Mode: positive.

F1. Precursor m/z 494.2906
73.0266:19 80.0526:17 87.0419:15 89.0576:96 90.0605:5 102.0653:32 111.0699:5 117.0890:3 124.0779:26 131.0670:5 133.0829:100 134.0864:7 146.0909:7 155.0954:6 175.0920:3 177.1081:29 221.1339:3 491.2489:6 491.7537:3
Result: By mass alone: 89.0576 C4H9O2+, 87.0419 C4H7O2+, 73.0266 C3H5O2+. Often a marker: 89.0576 (polyethylene glycol unit); isomers are possible. RT 257 s.

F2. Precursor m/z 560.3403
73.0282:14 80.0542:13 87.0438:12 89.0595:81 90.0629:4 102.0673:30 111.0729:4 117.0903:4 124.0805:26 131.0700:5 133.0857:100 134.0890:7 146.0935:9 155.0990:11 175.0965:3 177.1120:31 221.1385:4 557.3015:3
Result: By mass alone: 89.0595 C4H9O2+, 87.0438 C4H7O2+, 73.0282 C3H5O2+. Often a marker: 89.0595 (polyethylene glycol unit); isomers are possible. RT 262 s.

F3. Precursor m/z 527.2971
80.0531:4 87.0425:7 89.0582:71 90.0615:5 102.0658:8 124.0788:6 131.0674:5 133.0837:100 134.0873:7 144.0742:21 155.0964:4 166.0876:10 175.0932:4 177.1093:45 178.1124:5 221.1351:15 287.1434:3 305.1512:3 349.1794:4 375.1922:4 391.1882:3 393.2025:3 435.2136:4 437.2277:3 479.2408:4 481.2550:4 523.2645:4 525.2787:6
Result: By mass alone: 89.0582 C4H9O2+, 87.0425 C4H7O2+. Often a marker: 89.0582 (polyethylene glycol unit); isomers are possible. RT 259 s.

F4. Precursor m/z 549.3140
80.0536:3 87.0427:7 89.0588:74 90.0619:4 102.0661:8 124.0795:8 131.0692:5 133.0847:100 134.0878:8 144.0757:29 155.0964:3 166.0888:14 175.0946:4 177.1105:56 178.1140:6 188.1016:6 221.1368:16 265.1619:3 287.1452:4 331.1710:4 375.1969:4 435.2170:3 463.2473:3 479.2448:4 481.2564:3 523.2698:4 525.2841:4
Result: C23H49O14+; most likely C23H48O14 as [M+H]+. No structure assigned. Confidence 0.83. RT 261 s.
Fragment ions: 221.1368: C10H21O5+; 177.1105: C8H17O4+; 175.0946: C8H15O4+; 133.0847: C6H13O3+; 131.0692: C6H11O3+; 89.0588: C4H9O2+; 87.0427: C4H7O2+
Ranked candidates for C23H48O14 [M+H]+: OCCOCCOCCOCCOCCOC(CO)(CO)OCCOCCOCCOCCOCCO: 0.18; none of these: 0.82

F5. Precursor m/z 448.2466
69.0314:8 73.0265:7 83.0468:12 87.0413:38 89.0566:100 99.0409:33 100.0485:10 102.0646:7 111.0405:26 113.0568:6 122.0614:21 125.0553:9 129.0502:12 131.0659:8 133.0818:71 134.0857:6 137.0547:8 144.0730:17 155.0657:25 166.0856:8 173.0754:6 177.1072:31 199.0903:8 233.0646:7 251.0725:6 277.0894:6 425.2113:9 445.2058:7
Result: By mass alone: 100.0485 C3H6N3O+, 73.0265 C3H5O2+. RT 250 s.

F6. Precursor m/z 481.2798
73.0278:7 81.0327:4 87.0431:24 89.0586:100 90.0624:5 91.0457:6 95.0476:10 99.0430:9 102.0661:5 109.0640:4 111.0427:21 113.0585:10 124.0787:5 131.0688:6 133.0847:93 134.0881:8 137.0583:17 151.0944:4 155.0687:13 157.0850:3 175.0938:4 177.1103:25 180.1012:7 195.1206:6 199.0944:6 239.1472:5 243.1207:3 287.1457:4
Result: Ion formula probably C26H41O8+. This scan alone may not settle the call. Confidence 0.66. RT 261 s.
Fragment ions: 239.1472: C10H23O6+; 199.0944: C10H15O4+; 195.1206: C8H19O5+; 177.1103: C8H17O4+; 155.0687: C8H11O3+; 137.0583: C8H9O2+; 133.0847: C6H13O3+; 131.0688: C6H11O3+; 113.0585: C6H9O2+; 111.0427: C6H7O2+; 99.0430: C5H7O2+; 95.0476: C6H7O+; 89.0586: C4H9O2+; 87.0431: C4H7O2+; 81.0327: C5H5O+; 73.0278: C3H5O2+

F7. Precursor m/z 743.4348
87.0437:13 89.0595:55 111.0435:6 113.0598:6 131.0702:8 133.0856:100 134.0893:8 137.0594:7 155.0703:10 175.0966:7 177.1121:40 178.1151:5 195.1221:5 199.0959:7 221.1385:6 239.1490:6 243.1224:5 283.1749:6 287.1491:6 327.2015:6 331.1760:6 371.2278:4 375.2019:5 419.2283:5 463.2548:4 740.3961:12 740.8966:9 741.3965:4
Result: Tentative formulas, best first: C42H63O11+ 0.13. By mass alone: 89.0595 C4H9O2+, 87.0437 C4H7O2+. Often a marker: 89.0595 (polyethylene glycol unit); isomers are possible. RT 262 s.

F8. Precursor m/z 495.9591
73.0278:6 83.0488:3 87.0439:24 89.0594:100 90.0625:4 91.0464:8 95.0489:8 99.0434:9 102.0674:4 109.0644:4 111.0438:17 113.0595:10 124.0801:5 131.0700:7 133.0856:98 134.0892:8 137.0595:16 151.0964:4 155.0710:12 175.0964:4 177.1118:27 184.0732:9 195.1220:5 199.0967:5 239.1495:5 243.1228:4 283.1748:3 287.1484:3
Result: By mass alone: 89.0594 C4H9O2+, 87.0439 C4H7O2+, 73.0278 C3H5O2+. Often a marker: 89.0594 (polyethylene glycol unit); isomers are possible. RT 262 s.

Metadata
Sample origin: Homo sapiens
Acquired on: maXis
Run details: material: feces (swab extract); method: C18 RP-UHPLC, positive ESI, Bruker maXis Impact HD; extract: 90% ethanol, resuspended in 50% methanol
Dataset: feeding study
